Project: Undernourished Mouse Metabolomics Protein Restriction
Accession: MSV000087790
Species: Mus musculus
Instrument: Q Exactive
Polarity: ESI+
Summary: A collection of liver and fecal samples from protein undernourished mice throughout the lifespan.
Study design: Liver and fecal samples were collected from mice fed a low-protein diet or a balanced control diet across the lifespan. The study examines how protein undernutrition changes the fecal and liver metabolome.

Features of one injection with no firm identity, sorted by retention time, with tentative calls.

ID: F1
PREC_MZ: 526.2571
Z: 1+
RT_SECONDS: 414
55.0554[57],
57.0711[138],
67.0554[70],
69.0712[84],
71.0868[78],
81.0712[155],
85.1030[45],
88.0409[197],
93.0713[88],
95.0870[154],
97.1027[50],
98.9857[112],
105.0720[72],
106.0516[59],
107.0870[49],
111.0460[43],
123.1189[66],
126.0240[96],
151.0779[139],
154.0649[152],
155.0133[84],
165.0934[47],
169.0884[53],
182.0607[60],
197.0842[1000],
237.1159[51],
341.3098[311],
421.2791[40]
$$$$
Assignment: Ion formula probably C26H41NO8P+. Another ion of the same compound would help confirm this. Confidence 0.58.

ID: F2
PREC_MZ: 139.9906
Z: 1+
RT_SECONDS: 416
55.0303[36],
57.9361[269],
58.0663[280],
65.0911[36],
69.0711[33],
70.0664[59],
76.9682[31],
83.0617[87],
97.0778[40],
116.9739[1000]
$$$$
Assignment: Likely inorganic or metal-containing ion. A better scan would help confirm this. Confidence 0.70.

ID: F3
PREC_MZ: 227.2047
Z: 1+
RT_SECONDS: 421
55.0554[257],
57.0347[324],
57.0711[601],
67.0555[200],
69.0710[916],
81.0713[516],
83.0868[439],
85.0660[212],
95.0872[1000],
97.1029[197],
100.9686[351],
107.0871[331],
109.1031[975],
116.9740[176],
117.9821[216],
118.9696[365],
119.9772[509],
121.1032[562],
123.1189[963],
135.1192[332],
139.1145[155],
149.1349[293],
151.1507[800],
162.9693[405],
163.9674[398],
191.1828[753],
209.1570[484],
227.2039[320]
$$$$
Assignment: Mass differences fit 2 H2O to 191.1828.

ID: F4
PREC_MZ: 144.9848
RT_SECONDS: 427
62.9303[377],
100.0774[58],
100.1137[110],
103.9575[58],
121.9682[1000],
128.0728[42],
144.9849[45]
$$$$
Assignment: Likely inorganic or metal-containing ion. Confidence 0.80.

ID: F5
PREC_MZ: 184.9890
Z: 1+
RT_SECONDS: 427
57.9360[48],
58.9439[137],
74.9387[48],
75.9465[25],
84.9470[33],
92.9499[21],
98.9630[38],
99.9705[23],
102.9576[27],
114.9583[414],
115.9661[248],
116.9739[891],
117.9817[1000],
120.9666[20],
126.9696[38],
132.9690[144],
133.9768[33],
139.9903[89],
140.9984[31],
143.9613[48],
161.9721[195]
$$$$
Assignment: Likely inorganic or metal-containing ion. Confidence 0.80.

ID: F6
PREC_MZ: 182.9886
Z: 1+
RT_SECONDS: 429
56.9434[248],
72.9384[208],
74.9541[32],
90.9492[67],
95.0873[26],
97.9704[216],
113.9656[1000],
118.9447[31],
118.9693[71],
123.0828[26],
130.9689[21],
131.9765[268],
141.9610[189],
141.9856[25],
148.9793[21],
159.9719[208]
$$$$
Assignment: Likely inorganic or metal-containing ion. Confidence 0.80.

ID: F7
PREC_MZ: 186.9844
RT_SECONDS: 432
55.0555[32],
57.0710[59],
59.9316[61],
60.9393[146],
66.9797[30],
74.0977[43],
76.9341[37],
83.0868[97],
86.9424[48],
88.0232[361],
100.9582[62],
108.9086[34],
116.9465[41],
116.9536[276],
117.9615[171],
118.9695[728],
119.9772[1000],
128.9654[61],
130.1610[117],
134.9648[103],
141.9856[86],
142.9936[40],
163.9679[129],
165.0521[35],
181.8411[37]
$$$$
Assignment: Likely inorganic or metal-containing ion. Confidence 0.80.

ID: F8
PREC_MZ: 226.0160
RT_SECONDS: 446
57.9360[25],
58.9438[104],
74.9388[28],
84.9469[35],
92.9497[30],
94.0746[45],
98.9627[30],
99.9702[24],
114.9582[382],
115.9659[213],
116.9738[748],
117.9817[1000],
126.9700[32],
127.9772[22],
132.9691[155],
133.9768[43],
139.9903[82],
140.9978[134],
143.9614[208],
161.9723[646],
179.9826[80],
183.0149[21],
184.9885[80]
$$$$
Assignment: Likely inorganic or metal-containing ion. Confidence 0.80.
